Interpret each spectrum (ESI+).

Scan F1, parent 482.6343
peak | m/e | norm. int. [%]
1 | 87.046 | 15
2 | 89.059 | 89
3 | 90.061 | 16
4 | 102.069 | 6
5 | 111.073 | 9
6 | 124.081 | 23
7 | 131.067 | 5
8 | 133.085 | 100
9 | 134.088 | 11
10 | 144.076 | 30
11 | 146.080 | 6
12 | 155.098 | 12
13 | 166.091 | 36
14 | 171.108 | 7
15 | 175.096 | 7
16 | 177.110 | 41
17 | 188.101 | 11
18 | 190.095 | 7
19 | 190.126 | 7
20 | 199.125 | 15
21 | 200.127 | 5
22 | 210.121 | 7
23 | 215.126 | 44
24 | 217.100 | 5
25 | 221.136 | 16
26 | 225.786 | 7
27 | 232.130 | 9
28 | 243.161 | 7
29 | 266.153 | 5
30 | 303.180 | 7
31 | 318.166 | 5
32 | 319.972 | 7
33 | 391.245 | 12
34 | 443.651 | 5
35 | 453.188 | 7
Small ions: 146.080 C6H12NO3+, 144.076 C5H10N3O2+, 89.059 C4H9O2+. Possible markers: 89.059 (polyethylene glycol unit). Eluted at 225 s.

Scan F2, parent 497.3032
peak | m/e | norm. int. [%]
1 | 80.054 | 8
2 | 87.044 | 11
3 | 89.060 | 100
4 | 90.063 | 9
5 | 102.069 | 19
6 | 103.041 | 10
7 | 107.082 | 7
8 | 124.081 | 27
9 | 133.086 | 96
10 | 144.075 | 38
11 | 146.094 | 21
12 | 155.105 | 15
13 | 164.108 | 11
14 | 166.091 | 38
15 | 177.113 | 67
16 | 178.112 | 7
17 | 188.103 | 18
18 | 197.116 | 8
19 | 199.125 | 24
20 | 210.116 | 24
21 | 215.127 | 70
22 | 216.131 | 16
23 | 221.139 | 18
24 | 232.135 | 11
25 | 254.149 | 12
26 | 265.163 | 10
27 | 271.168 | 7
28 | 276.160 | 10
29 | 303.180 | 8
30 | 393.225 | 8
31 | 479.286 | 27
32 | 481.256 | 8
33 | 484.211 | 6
Small ions: 89.060 C4H9O2+, 87.044 C4H7O2+. Possible markers: 89.060 (polyethylene glycol unit). Eluted at 225 s.

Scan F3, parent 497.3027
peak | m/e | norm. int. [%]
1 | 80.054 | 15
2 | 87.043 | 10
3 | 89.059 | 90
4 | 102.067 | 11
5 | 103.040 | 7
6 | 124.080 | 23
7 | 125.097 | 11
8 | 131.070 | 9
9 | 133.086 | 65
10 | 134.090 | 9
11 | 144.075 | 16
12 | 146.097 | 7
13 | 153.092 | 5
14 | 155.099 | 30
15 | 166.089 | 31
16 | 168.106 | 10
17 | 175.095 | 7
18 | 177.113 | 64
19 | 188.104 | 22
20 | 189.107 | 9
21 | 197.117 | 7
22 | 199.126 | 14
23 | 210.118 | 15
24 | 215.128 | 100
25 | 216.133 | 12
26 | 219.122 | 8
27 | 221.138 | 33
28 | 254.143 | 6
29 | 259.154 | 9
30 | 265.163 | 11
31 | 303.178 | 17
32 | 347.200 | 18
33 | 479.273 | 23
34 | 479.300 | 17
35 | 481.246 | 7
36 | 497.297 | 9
Small ions: 144.075 C5H10N3O2+, 131.070 C6H11O3+, 103.040 C4H7O3+, 89.059 C4H9O2+, 87.043 C4H7O2+. Possible markers: 89.059 (polyethylene glycol unit). Eluted at 226 s.

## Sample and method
Organism or sample type: Homo sapiens
Mass spectrometer: maXis
Study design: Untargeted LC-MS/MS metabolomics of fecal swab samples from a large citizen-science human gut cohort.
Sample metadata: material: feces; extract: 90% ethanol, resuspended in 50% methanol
Dataset: AmericanGut3K dataset
